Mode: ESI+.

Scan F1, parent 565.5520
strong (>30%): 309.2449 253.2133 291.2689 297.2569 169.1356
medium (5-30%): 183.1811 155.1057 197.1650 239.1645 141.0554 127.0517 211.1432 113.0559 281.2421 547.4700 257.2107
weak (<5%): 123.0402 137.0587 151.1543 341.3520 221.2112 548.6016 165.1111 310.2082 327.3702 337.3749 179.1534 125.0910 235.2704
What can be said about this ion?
The ion is C37H73O3+. Another ion of the same compound would help confirm this. It comes off at 60.0 min.

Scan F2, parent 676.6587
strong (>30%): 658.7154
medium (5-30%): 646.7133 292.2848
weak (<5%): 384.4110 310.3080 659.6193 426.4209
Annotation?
The ion is C44H86NO3+. This scan alone may not settle the call. Much of the strong signal is not assigned to this ion. It comes off at 60.0 min.

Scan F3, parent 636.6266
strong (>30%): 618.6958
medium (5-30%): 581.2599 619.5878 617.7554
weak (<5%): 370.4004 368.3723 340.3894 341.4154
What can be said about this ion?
The ion is C41H82NO3+. This scan alone may not settle the call. It comes off at 59.5 min.

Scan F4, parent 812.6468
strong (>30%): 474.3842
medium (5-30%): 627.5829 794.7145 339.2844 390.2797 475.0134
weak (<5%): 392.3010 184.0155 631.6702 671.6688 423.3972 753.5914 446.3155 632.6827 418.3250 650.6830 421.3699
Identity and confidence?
The ion is C47H91NO7P+. This scan alone may not settle the call. It comes off at 59.4 min.

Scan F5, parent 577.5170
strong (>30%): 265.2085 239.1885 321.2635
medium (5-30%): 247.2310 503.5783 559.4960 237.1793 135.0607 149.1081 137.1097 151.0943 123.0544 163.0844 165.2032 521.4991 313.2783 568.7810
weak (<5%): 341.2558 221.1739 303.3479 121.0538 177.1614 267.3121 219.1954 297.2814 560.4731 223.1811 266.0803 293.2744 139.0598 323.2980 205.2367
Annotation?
Tentative composition C37H69O4+. This scan alone may not settle the call. Much of the strong signal is not assigned to this ion. It comes off at 60.3 min.

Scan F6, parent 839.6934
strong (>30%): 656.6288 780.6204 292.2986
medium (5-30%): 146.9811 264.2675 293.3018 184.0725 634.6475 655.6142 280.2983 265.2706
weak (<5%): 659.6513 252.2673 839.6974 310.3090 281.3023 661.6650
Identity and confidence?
C47H97N2NaO6P+; most likely C47H97N2O6P as [M+Na]+. No structure assigned. Class: Sphingolipids. It comes off at 59.6 min.
Peaks: 839.6974 = C47H97N2NaO6P+ (precursor) | 780.6204 = C44H88NNaO6P+ | 634.6475 = C42H84NO2+ | 292.2986 = C20H38N+ | 280.2983 = C19H38N+ | 264.2675 = C18H34N+ | 146.9811 = C2H5NaO4P+

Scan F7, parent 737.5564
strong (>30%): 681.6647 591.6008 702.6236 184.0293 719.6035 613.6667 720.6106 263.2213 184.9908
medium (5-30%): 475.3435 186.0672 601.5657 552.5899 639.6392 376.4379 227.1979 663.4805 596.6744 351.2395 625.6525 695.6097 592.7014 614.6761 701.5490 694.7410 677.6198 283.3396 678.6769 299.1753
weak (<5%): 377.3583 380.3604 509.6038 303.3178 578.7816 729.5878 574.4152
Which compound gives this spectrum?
Tentative composition C42H78N2O6P+. This scan alone may not settle the call. Much of the strong signal is not assigned to this ion. It comes off at 59.7 min.

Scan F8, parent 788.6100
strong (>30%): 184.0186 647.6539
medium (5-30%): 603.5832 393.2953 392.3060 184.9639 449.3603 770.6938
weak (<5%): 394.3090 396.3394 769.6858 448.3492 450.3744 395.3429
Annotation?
Tentative composition C44H87NO8P+. This scan alone may not settle the call. Much of the strong signal is not assigned to this ion. It comes off at 59.8 min.

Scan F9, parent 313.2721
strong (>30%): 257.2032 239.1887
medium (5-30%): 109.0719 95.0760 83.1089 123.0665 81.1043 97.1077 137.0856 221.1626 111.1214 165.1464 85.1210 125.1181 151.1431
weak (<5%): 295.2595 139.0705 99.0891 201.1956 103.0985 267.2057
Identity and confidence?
The ion is C19H37O3+. This scan alone may not settle the call. Much of the strong signal is not assigned to this ion. It comes off at 60.1 min.

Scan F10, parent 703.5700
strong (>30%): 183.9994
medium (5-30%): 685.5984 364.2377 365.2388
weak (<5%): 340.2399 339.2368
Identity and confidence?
Candidate ion formulas, none certain: C39H80N2O6P+ (73% of fragment height). It comes off at 59.6 min.

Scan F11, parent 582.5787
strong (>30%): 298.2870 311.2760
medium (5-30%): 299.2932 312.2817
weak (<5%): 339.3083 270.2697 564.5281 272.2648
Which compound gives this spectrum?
The ion is C37H76NO3+. This scan alone may not settle the call. It comes off at 59.9 min.

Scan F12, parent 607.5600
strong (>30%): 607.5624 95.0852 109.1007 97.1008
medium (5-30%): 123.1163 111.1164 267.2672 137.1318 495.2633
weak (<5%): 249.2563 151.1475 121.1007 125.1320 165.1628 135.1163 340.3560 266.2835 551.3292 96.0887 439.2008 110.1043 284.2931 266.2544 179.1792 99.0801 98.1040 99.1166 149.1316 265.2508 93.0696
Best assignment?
The ion is C39H75O4+. Class: Glycerolipids. It comes off at 60.1 min.
Peaks: 607.5624 = C39H75O4+ (precursor) | 267.2672 = C18H35O+ | 249.2563 = C18H33+ | 165.1628 = C12H21+ | 151.1475 = C11H19+ | 137.1318 = C10H17+ | 135.1163 = C10H15+ | 125.1320 = C9H17+ | 123.1163 = C9H15+ | 121.1007 = C9H13+ | 111.1164 = C8H15+ | 109.1007 = C8H13+ | 97.1008 = C7H13+ | 95.0852 = C7H11+

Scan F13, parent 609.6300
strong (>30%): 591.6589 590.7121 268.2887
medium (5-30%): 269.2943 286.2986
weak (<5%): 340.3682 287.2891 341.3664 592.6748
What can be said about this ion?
Reads as inorganic or metal-containing ion. This scan alone may not settle the call. It comes off at 60.4 min.

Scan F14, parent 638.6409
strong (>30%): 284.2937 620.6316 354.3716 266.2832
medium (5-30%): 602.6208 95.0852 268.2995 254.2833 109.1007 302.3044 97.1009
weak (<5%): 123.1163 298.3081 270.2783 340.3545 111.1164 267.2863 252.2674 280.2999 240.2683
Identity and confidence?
Probably Cer 41:0;O2, C41H83NO3, as [M+H]+. It comes off at 60.5 min.
Peaks: 620.6316 = C41H82NO2+ | 602.6208 = C41H80NO+ | 354.3716 = C23H48NO+ | 302.3044 = C18H40NO2+ | 298.3081 = C19H40NO+ | 284.2937 = C18H38NO+ | 268.2995 = C18H38N+ | 266.2832 = C18H36N+ | 254.2833 = C17H36N+ | 123.1163 = C9H15+ | 109.1007 = C8H13+ | 97.1009 = C7H13+ | 95.0852 = C7H11+

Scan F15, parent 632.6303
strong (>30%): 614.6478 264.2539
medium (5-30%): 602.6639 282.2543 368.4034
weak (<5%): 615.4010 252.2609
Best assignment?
The ion is C42H82NO2+. This scan alone may not settle the call. Much of the strong signal is not assigned to this ion. It comes off at 60.5 min.

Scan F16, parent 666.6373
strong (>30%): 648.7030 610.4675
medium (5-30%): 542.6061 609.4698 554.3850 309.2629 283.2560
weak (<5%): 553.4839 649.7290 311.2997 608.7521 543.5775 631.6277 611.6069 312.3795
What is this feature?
The ion is C42H84NO4+. This scan alone may not settle the call. Much of the strong signal is not assigned to this ion. It comes off at 59.4 min.

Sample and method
Species: Homo sapiens
MS platform: LTQ Orbitrap Velos
Preparation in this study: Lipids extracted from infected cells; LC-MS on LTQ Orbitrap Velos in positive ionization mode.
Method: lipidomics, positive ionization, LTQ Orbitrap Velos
Dose: MOI 5
Material: cells
Time: 72 h post-infection
Strain: 2B4
Treatment: icSARS-CoV infection
Data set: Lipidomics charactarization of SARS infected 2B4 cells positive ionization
